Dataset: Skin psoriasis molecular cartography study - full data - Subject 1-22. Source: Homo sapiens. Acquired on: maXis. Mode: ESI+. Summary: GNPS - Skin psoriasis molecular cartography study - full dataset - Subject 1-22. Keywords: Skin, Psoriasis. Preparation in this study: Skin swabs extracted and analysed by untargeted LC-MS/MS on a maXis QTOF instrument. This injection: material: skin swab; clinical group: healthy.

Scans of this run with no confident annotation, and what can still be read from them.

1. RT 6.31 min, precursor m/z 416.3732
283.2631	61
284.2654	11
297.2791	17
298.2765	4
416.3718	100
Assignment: Ion formula probably C24H50NO4+. A better scan would help confirm this.
Annotated peaks: 283.2631: C18H35O2+ | 297.2791: C19H37O2+ | 416.3718: C24H50NO4+ precursor

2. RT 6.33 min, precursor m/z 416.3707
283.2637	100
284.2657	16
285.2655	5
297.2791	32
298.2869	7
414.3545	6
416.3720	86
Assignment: Ion formula probably C24H50NO4+.
Annotated peaks: 283.2637: C18H35O2+ | 297.2791: C19H37O2+ | 416.3720: C24H50NO4+ precursor

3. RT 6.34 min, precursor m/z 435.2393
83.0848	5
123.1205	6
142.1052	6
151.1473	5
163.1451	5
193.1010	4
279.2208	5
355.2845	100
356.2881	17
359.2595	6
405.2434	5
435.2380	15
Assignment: Ion formula probably C19H40NaO7S+. A better scan would help confirm this.

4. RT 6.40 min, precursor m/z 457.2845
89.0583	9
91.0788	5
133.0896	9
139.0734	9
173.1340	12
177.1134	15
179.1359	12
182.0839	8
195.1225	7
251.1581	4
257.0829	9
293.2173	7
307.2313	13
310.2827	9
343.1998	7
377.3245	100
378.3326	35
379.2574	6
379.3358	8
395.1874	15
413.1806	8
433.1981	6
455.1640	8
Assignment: [M+H]+ of C21H44O8S; probably CCCCCCCCCCCCCOCCOCCOCCOCCOS(=O)(=O)O or a near isomer.
Annotated peaks: 195.1225: C8H19O5+ | 307.2313: C16H35O3S+ | 377.3245: C21H45O5+ (SO3 lost)
Structure candidates for C21H44O8S [M+H]+, most likely first: 0.70 CCCCCCCCCCCCCOCCOCCOCCOCCOS(=O)(=O)O | 0.30 other

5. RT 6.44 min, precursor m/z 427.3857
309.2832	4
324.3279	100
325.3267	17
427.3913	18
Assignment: [M+H]+ of C25H50N2O3; a weak lead is carboxymethyl-dimethyl-[3-(octadecanoylamino)propyl]azanium, CCCCCCCCCCCCCCCCCC(=O)NCCC[N+](C)(C)CC(=O)[O-] or something close to it. A better scan would help confirm this.
Annotated peaks: 324.3279: C21H42NO+ | 427.3913: C25H51N2O3+ precursor
Structure candidates for C25H50N2O3 [M+H]+, most likely first: 0.54 carboxymethyl-dimethyl-[3-(octadecanoylamino)propyl]azanium, CCCCCCCCCCCCCCCCCC(=O)NCCC[N+](C)(C)CC(=O)[O-] | 0.04 CC(C)CCCCCCCCCCCCCCC(=O)NCCC[N+](C)(C)CC(=O)[O-] | 0.42 other

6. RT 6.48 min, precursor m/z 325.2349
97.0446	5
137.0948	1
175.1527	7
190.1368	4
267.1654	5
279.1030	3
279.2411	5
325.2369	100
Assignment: Ion formula C17H34NaO4+; adduct and structure open. This ion alone may not settle the call.

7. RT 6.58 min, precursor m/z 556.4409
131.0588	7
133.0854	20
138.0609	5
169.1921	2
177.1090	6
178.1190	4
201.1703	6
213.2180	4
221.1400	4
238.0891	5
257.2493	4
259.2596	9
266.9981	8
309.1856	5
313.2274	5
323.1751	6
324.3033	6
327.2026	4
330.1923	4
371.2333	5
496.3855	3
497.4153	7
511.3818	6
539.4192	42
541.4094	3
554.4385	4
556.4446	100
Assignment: C28H62NO9+; most likely C28H58O9 as [M+NH4]+. No structure assigned.

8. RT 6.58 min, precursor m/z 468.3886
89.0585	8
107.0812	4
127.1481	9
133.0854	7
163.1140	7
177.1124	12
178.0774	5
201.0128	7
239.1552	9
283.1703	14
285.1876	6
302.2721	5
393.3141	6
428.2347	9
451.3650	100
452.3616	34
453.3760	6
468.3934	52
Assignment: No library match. No formula scored well. Small ions: 127.1481 C9H19+, 89.0585 C4H9O2+.

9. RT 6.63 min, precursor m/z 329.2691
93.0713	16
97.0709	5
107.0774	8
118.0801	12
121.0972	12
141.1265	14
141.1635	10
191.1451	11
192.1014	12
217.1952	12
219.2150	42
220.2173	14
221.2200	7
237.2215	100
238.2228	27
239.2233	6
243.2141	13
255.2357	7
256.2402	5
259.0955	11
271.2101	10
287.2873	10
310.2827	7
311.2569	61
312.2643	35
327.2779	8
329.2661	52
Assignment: C19H37O4+; most likely C19H36O4 as [M+H]+. No structure assigned.
Annotated peaks: 141.1265: C9H17O+ | 141.1635: C10H21+ | 217.1952: C16H25+ | 237.2215: C16H29O+ (C3H8O3 lost) | 311.2569: C19H35O3+ (H2O lost) | 329.2661: C19H37O4+ precursor

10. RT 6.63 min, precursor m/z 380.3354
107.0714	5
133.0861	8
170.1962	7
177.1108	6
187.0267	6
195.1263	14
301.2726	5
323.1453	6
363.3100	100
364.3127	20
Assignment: [M+NH4]+ of C20H42O5; probably 3,6,9,12-Tetraoxatetracosan-1-ol, CCCCCCCCCCCCOCCOCCOCCOCCO or a near isomer. Likely class: Organooxygen compounds.
Annotated peaks: 107.0714: C4H11O3+ | 301.2726: C18H37O3+ (C2H9NO2 lost) | 363.3100: C20H43O5+ (NH3 lost)
Structure candidates for C20H42O5 [M+NH4]+, most likely first: 0.83 3,6,9,12-Tetraoxatetracosan-1-ol, CCCCCCCCCCCCOCCOCCOCCOCCO | 0.17 other

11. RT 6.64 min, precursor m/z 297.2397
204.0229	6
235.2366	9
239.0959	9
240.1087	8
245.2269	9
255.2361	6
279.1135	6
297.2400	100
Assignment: Ion formula C18H33O3+; adduct and structure open. A better scan would help confirm this.

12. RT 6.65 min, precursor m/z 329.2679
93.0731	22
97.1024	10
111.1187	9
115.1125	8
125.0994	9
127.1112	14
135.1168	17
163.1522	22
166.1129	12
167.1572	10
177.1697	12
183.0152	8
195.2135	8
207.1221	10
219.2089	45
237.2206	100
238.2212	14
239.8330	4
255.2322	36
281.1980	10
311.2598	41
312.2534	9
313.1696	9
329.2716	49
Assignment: Probably MG 16:1, C19H36O4, as [M+H]+.
Annotated peaks: 115.1125: C7H15O+ | 127.1112: C8H15O+ | 135.1168: C10H15+ | 219.2089: C16H27+ | 237.2206: C16H29O+ (C3H8O3 lost) | 255.2322: C16H31O2+ (C3H6O2 lost) | 311.2598: C19H35O3+ (H2O lost) | 329.2716: C19H37O4+ precursor

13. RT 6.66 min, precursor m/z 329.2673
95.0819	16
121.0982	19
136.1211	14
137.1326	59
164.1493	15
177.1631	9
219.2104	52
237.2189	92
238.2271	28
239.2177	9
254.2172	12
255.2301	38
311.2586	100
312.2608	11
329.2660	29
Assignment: A weak lead: MG 16:1, C19H36O4, [M+H]+.
Annotated peaks: 137.1326: C10H17+ | 177.1631: C13H21+ | 219.2104: C16H27+ | 255.2301: C16H31O2+ (C3H6O2 lost) | 311.2586: C19H35O3+ (H2O lost) | 329.2660: C19H37O4+ precursor

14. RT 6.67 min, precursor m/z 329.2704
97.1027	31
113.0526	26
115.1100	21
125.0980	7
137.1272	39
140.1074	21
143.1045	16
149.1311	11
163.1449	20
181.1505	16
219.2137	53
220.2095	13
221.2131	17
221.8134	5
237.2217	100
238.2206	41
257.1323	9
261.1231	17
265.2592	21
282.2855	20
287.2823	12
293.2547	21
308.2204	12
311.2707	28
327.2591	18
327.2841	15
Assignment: Ion formula C19H37O4+; adduct and structure open. A better scan would help confirm this. Much of the strong signal is not assigned to this ion.

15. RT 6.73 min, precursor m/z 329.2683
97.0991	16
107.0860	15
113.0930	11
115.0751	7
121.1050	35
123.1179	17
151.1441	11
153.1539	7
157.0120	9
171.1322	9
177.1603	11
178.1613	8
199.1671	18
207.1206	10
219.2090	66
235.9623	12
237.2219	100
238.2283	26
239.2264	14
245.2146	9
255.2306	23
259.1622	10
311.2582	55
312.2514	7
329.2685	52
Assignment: Probably MG 16:1, C19H36O4, as [M+H]+.
Annotated peaks: 107.0860: C8H11+ | 115.0751: C6H11O2+ | 123.1179: C9H15+ | 219.2090: C16H27+ | 237.2219: C16H29O+ (C3H8O3 lost) | 255.2306: C16H31O2+ (C3H6O2 lost) | 311.2582: C19H35O3+ (H2O lost) | 329.2685: C19H37O4+ precursor
